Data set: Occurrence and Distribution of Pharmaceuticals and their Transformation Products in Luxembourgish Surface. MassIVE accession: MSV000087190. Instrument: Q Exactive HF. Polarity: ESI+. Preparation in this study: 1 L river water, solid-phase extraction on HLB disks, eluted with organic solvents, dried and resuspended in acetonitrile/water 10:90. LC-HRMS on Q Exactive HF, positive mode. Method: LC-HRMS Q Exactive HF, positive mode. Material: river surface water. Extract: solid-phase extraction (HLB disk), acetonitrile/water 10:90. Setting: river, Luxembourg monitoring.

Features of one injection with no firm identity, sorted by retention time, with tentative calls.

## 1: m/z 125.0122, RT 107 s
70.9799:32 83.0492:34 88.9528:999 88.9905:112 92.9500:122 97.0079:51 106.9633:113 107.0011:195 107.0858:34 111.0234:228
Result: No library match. Formula: undetermined. Losses from the precursor: H2O to 107.0011, 2 H2O to 88.9905.

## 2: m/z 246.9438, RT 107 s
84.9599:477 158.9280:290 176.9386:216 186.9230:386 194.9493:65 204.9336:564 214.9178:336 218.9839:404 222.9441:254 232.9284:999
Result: Reads as inorganic or metal-containing ion.

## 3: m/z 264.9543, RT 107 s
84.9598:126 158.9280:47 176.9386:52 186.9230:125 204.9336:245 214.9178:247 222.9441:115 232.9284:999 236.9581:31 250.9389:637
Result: Reads as inorganic or metal-containing ion.

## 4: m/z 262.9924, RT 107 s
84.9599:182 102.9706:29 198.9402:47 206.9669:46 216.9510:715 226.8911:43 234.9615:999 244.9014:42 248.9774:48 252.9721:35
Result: Reads as inorganic or metal-containing ion.

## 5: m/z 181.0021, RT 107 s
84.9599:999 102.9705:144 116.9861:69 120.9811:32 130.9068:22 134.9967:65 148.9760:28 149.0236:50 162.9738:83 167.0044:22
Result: Reads as inorganic or metal-containing ion.

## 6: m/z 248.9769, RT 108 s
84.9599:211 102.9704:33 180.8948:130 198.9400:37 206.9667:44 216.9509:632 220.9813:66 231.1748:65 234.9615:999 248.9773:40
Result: Reads as inorganic or metal-containing ion.

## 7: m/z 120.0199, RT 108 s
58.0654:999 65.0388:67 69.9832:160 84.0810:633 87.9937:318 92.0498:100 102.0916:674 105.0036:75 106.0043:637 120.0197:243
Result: Best ion formula, uncertain: C5H2N3O+. Possibly formed in the source.

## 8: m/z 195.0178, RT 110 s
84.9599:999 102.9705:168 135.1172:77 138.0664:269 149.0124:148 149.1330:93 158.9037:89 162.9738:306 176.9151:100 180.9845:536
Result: Reads as inorganic or metal-containing ion.
